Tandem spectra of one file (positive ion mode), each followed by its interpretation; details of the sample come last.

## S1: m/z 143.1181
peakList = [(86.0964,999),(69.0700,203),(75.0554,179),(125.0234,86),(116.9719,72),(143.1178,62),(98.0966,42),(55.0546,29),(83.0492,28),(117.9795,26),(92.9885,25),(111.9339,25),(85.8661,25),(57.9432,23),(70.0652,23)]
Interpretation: Likely formula C7H14N2O ([M+H]+, ion C7H15N2O+). Estimated probability 0.84. Eluted at 2.0 min.
Assigned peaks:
69.0700 C5H9+
75.0554 C2H7N2O+
86.0964 C5H12N+
98.0966 C6H12N+
143.1178 precursor

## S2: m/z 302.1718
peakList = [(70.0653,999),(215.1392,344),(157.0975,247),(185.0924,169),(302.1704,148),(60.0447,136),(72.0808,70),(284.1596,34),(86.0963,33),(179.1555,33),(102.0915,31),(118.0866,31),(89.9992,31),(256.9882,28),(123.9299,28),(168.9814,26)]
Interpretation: Likely Ser-Pro-Val, CC(C)C(NC(=O)C1CCCN1C(=O)C(N)CO)C(=O)O or a close isomer (C13H23N3O5, [M+H]+). Class: Carboxylic acids and derivatives. Estimated probability 0.73. Eluted at 1.9 min.
Assigned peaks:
60.0447 C2H6NO+
70.0653 C4H8N+
72.0808 C4H10N+
157.0975 C7H13N2O2+
185.0924 C8H13N2O3+
215.1392 C10H19N2O3+
302.1704 precursor
Structure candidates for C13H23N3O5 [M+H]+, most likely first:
Ser-Pro-Val, CC(C)C(NC(=O)C1CCCN1C(=O)C(N)CO)C(=O)O 0.73
other 0.27

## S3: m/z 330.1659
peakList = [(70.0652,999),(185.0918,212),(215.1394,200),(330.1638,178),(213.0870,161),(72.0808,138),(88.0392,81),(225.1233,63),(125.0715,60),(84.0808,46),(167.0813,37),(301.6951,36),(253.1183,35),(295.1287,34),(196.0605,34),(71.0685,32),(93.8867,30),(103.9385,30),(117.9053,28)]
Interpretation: Tentatively Asp-Pro-Val, CC(C)C(NC(=O)C1CCCN1C(=O)C(N)CC(=O)O)C(=O)O or a related isomer (C14H23N3O6, [M+H]+). Estimated probability 0.68. Eluted at 2.1 min.
Assigned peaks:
70.0652 C4H8N+
72.0808 C4H10N+
84.0808 C5H10N+
88.0392 C3H6NO2+
125.0715 C6H9N2O+
185.0918 C8H13N2O3+
213.0870 C9H13N2O4+
215.1394 C10H19N2O3+
225.1233 C11H17N2O3+
330.1638 precursor
Structure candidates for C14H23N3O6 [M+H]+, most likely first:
Asp-Pro-Val, CC(C)C(NC(=O)C1CCCN1C(=O)C(N)CC(=O)O)C(=O)O 0.68
other 0.32

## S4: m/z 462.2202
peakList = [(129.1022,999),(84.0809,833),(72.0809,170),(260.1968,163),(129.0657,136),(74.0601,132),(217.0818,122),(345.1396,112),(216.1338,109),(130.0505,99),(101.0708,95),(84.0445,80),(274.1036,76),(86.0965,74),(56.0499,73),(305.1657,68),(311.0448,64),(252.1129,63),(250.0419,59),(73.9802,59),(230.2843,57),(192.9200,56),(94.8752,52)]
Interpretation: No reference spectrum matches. Ranked ion formulas (unconfirmed): C18H32N5O9+ (90% of fragment height). Small ions: 130.0505 C5H8NO3+, 129.1022 C6H13N2O+, 129.0657 C5H9N2O2+, 101.0708 C4H9N2O+, 86.0965 C5H12N+, 84.0809 C5H10N+, 84.0445 C4H6NO+, 74.0601 C3H8NO+, 72.0809 C4H10N+, 56.0499 C3H6N+. Often a marker: 84.0809 (lysine or pipecolate immonium); isomers are possible. Eluted at 1.9 min.

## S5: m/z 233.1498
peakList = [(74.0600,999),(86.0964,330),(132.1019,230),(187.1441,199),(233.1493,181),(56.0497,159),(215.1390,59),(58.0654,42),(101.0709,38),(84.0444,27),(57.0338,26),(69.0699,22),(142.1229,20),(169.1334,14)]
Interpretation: Likely formula C10H20N2O4 ([M+H]+, ion C10H21N2O4+). Estimated probability 0.99. Eluted at 2.0 min.
Assigned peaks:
56.0497 C3H6N+
58.0654 C3H8N+
74.0600 C3H8NO+
86.0964 C5H12N+
132.1019 C6H14NO2+
187.1441 C9H19N2O2+
215.1390 C10H19N2O3+
233.1493 precursor
Structure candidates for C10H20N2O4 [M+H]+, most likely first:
Threonylleucine, CC(C)CC(NC(=O)C(N)C(C)O)C(=O)O 0.30
Thr-Ile, CCC(C)C(NC(=O)C(N)C(C)O)C(=O)O 0.10
other 0.60

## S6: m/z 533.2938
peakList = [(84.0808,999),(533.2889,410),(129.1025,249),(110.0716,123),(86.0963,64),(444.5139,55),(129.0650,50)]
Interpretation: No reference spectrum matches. Formula: undetermined. Small ions: 129.1025 C6H13N2O+, 86.0963 C5H12N+, 84.0808 C5H10N+. Often a marker: 84.0808 (lysine or pipecolate immonium); isomers are possible. Eluted at 2.0 min.

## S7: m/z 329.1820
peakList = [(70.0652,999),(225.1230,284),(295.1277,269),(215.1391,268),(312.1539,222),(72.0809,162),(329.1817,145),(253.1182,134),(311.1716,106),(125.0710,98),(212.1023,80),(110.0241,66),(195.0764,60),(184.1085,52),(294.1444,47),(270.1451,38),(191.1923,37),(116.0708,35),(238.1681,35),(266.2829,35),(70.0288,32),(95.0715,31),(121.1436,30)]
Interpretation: Likely Asn-Pro-Val, CC(C)C(NC(=O)C1CCCN1C(=O)C(N)CC(N)=O)C(=O)O or a close isomer (C14H24N4O5, [M+H]+). Estimated probability 0.71. Eluted at 2.0 min.
Assigned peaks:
70.0652 C4H8N+
72.0809 C4H10N+
110.0241 C5H4NO2+
125.0710 C6H9N2O+
184.1085 C8H14N3O2+
195.0764 C9H11N2O3+
212.1023 C9H14N3O3+
215.1391 C10H19N2O3+
225.1230 C11H17N2O3+
253.1182 C12H17N2O4+
294.1444 C14H20N3O4+
311.1716 C14H23N4O4+
312.1539 C14H22N3O5+
329.1817 precursor
Structure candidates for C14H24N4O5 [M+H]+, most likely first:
Asn-Pro-Val, CC(C)C(NC(=O)C1CCCN1C(=O)C(N)CC(N)=O)C(=O)O 0.71
other 0.29

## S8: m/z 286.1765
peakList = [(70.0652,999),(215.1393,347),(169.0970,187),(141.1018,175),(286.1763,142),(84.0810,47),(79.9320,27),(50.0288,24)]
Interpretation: Tentatively Ala-Pro-Val, CC(N)C(=O)N1CCCC1C(=O)NC(C(=O)O)C(C)C or a related isomer (C13H23N3O4, [M+H]+). Class: Carboxylic acids and derivatives. Estimated probability 0.66. Eluted at 2.0 min.
Assigned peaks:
70.0652 C4H8N+
84.0810 C5H10N+
141.1018 C7H13N2O+
169.0970 C8H13N2O2+
215.1393 C10H19N2O3+
286.1763 precursor
Structure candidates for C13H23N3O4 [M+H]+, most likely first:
Ala-Pro-Val, CC(N)C(=O)N1CCCC1C(=O)NC(C(=O)O)C(C)C 0.66
other 0.34

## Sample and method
Source: Homo sapiens
Acquired on: Q Exactive
Sample: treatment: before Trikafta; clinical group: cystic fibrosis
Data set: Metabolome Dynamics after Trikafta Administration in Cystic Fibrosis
Keywords: Cystic fibrosis, TRIKAFTA
MassIVE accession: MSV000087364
